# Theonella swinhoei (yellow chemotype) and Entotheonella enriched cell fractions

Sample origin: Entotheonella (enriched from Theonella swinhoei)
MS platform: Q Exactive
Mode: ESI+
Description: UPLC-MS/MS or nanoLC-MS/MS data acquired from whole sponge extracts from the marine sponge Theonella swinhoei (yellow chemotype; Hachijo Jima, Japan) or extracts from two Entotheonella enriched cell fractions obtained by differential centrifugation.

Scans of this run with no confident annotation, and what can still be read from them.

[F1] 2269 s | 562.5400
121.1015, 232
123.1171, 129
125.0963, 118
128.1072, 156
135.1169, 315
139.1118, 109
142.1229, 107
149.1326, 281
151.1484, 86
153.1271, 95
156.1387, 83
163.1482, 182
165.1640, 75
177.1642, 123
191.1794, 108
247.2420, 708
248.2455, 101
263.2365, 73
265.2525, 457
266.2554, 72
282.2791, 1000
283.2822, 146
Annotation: By mass alone: 165.1640 C12H21+, 156.1387 C9H18NO+, 151.1484 C11H19+, 149.1326 C11H17+, 142.1229 C8H16NO+, 135.1169 C10H15+, 128.1072 C7H14NO+, 125.0963 C8H13O+, 123.1171 C9H15+, 121.1015 C9H13+.

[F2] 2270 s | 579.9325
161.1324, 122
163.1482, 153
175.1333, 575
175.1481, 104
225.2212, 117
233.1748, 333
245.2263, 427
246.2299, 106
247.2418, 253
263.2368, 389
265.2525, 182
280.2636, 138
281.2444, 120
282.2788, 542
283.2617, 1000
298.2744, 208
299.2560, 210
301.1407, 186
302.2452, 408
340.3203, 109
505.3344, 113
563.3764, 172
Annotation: Not annotated.

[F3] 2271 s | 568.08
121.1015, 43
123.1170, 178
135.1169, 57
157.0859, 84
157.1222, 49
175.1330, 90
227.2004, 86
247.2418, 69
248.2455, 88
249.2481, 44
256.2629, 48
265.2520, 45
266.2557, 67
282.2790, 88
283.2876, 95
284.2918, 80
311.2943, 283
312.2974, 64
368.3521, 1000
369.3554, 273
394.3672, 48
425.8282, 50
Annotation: By mass alone: 135.1169 C10H15+, 123.1170 C9H15+.

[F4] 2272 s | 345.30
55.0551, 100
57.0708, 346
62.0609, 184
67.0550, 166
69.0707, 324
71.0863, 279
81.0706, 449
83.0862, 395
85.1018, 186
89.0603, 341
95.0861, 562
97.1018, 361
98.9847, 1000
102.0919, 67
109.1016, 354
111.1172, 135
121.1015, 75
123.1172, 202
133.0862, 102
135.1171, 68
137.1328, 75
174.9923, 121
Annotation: By mass alone: 137.1328 C10H17+, 135.1171 C10H15+, 123.1172 C9H15+, 121.1015 C9H13+, 111.1172 C8H15+, 109.1016 C8H13+, 102.0919 C5H12NO+, 97.1018 C7H13+, 95.0861 C7H11+, 89.0603 C4H9O2+, 85.1018 C6H13+, 83.0862 C6H11+, 81.0706 C6H9+, 71.0863 C5H11+, 69.0707 C5H9+, 67.0550 C5H7+, 62.0609 C2H8NO+.

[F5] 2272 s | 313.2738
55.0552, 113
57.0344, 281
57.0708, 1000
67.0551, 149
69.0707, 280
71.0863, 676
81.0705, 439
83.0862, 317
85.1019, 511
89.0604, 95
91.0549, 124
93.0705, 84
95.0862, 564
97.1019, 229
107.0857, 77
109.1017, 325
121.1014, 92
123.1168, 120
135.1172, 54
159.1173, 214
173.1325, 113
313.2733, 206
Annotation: By mass alone: 123.1168 C9H15+, 109.1017 C8H13+, 107.0857 C8H11+, 97.1019 C7H13+, 95.0862 C7H11+, 93.0705 C7H9+, 91.0549 C7H7+, 89.0604 C4H9O2+, 85.1019 C6H13+, 83.0862 C6H11+, 81.0705 C6H9+, 71.0863 C5H11+, 69.0707 C5H9+, 67.0551 C5H7+.

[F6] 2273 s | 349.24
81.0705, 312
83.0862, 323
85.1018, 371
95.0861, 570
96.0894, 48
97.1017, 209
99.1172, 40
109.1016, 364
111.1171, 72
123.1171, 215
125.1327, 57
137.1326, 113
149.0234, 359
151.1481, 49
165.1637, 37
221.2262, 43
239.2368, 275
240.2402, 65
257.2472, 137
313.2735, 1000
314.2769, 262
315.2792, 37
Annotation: By mass alone: 137.1326 C10H17+, 125.1327 C9H17+, 123.1171 C9H15+, 111.1171 C8H15+, 109.1016 C8H13+, 97.1017 C7H13+, 95.0861 C7H11+, 85.1018 C6H13+, 83.0862 C6H11+, 81.0705 C6H9+.

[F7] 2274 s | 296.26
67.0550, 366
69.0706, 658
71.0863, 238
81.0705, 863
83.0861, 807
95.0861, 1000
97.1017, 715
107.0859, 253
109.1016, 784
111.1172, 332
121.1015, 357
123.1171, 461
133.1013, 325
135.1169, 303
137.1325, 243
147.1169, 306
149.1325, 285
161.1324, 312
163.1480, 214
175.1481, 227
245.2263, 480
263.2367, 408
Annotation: By mass alone: 137.1325 C10H17+, 135.1169 C10H15+, 123.1171 C9H15+, 121.1015 C9H13+, 111.1172 C8H15+, 109.1016 C8H13+, 107.0859 C8H11+, 97.1017 C7H13+, 95.0861 C7H11+, 83.0861 C6H11+, 81.0705 C6H9+, 71.0863 C5H11+, 69.0706 C5H9+, 67.0550 C5H7+.

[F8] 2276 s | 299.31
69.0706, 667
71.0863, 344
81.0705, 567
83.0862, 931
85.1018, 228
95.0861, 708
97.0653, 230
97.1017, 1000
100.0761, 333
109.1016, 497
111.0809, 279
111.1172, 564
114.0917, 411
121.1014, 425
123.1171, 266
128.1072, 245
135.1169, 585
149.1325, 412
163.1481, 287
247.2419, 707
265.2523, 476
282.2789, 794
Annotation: By mass alone: 97.1017 C7H13+, 97.0653 C6H9O+, 95.0861 C7H11+, 85.1018 C6H13+, 83.0862 C6H11+, 81.0705 C6H9+, 71.0863 C5H11+, 69.0706 C5H9+.

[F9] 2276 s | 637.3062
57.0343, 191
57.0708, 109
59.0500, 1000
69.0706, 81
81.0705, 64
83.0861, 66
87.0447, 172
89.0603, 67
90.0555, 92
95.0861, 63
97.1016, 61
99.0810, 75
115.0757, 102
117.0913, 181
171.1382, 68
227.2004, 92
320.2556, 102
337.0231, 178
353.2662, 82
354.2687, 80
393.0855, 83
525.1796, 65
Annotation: By mass alone: 117.0913 C6H13O2+, 115.0757 C6H11O2+, 99.0810 C6H11O+, 97.1016 C7H13+, 95.0861 C7H11+, 90.0555 C3H8NO2+, 89.0603 C4H9O2+, 87.0447 C4H7O2+, 83.0861 C6H11+, 81.0705 C6H9+, 69.0706 C5H9+, 59.0500 C3H7O+, 57.0343 C3H5O+.

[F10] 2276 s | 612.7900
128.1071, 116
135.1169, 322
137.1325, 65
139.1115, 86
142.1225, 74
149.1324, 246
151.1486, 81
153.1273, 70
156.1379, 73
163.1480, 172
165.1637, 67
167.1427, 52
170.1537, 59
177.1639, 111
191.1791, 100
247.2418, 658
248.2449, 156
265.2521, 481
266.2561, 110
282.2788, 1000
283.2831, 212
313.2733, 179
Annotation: By mass alone: 151.1486 C11H19+, 137.1325 C10H17+, 135.1169 C10H15+.

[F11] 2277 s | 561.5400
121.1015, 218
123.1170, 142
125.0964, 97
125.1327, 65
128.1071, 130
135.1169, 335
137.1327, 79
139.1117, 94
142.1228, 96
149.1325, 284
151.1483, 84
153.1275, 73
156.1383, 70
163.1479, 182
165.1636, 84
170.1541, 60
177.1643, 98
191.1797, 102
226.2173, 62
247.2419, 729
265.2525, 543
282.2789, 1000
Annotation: By mass alone: 151.1483 C11H19+, 149.1325 C11H17+, 142.1228 C8H16NO+, 137.1327 C10H17+, 135.1169 C10H15+, 125.1327 C9H17+, 125.0964 C8H13O+, 123.1170 C9H15+, 121.1015 C9H13+.

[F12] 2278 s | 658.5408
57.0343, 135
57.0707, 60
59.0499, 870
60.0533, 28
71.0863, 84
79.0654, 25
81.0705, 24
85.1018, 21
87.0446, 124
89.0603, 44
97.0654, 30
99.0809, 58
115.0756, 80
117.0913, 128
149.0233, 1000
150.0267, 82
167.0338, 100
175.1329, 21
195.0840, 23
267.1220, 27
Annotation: By mass alone: 117.0913 C6H13O2+, 115.0756 C6H11O2+, 99.0809 C6H11O+, 87.0446 C4H7O2+, 71.0863 C5H11+, 59.0499 C3H7O+, 57.0707 C4H9+, 57.0343 C3H5O+.

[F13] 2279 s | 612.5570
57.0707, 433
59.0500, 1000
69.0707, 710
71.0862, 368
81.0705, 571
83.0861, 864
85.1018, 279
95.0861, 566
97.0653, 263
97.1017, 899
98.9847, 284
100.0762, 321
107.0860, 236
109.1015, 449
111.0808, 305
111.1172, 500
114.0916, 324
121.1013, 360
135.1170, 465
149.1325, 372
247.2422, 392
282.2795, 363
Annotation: By mass alone: 135.1170 C10H15+, 121.1013 C9H13+, 114.0916 C6H12NO+, 111.1172 C8H15+, 111.0808 C7H11O+, 109.1015 C8H13+, 107.0860 C8H11+, 100.0762 C5H10NO+, 97.1017 C7H13+, 97.0653 C6H9O+, 95.0861 C7H11+, 85.1018 C6H13+, 83.0861 C6H11+, 81.0705 C6H9+, 71.0862 C5H11+, 69.0707 C5H9+, 59.0500 C3H7O+.

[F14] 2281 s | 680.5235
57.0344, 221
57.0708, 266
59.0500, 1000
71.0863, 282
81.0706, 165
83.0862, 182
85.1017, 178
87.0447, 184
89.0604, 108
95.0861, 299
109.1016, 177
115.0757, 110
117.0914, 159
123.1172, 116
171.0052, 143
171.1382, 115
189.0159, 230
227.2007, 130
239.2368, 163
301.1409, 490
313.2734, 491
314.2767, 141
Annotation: By mass alone: 123.1172 C9H15+, 117.0914 C6H13O2+, 115.0757 C6H11O2+, 109.1016 C8H13+, 95.0861 C7H11+, 89.0604 C4H9O2+, 87.0447 C4H7O2+, 85.1017 C6H13+, 83.0862 C6H11+, 81.0706 C6H9+, 71.0863 C5H11+, 59.0500 C3H7O+.

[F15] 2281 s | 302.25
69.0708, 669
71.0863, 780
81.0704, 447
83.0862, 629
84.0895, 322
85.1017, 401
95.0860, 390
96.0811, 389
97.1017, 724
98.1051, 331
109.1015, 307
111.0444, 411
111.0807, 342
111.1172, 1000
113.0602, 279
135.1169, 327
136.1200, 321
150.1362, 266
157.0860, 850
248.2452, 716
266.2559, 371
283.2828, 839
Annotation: By mass alone: 111.1172 C8H15+, 111.0807 C7H11O+, 109.1015 C8H13+, 97.1017 C7H13+, 96.0811 C6H10N+, 95.0860 C7H11+, 85.1017 C6H13+, 83.0862 C6H11+, 81.0704 C6H9+, 71.0863 C5H11+, 69.0708 C5H9+.

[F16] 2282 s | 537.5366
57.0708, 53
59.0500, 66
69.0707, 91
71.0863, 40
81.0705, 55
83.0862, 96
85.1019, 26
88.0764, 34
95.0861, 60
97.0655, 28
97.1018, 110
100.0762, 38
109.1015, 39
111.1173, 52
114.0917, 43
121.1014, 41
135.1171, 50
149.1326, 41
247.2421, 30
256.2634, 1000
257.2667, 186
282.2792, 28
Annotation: By mass alone: 135.1171 C10H15+, 111.1173 C8H15+, 97.1018 C7H13+, 95.0861 C7H11+, 83.0862 C6H11+, 81.0705 C6H9+, 69.0707 C5H9+, 59.0500 C3H7O+.

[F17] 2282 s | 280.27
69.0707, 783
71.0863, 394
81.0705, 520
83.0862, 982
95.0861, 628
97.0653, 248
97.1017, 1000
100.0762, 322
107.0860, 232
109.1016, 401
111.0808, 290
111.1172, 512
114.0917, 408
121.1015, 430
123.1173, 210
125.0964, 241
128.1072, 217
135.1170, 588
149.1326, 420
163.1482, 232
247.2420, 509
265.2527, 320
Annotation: By mass alone: 71.0863 C5H11+, 69.0707 C5H9+.

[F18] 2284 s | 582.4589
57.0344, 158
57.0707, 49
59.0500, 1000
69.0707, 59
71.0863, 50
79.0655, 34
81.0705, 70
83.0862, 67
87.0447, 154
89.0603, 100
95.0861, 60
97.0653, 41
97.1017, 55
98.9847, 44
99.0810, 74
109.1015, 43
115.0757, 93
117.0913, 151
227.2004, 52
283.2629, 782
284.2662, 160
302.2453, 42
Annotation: By mass alone: 117.0913 C6H13O2+, 115.0757 C6H11O2+, 99.0810 C6H11O+, 97.1017 C7H13+, 95.0861 C7H11+, 89.0603 C4H9O2+, 87.0447 C4H7O2+, 83.0862 C6H11+, 81.0705 C6H9+, 71.0863 C5H11+, 69.0707 C5H9+, 59.0500 C3H7O+.

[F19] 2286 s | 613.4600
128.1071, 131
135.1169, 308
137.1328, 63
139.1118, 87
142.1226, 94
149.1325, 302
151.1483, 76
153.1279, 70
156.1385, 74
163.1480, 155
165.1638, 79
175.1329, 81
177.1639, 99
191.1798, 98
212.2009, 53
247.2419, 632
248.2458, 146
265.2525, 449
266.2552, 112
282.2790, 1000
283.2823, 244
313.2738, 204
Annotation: By mass alone: 153.1279 C10H17O+, 151.1483 C11H19+, 149.1325 C11H17+, 137.1328 C10H17+, 135.1169 C10H15+, 128.1071 C7H14NO+.

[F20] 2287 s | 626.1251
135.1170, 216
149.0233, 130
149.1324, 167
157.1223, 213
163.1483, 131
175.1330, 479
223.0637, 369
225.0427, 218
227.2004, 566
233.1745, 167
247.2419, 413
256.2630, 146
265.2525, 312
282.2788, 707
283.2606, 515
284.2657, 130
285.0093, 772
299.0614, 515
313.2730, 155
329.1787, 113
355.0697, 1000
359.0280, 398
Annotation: Reads as siloxane background ion.

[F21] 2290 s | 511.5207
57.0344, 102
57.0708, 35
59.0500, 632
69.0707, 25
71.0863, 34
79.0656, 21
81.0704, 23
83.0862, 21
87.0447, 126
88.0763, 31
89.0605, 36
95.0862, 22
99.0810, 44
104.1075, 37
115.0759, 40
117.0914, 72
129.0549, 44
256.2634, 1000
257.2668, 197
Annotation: Possibly a dimer of the ion at 256.2634. By mass alone: 117.0914 C6H13O2+, 87.0447 C4H7O2+, 59.0500 C3H7O+.

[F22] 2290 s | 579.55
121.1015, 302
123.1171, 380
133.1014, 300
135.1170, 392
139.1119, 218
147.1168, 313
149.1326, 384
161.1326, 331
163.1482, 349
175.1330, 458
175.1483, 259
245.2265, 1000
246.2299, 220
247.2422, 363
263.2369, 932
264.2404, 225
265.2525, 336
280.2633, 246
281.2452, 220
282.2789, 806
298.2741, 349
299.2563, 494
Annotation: By mass alone: 149.1326 C11H17+, 135.1170 C10H15+, 123.1171 C9H15+, 121.1015 C9H13+.
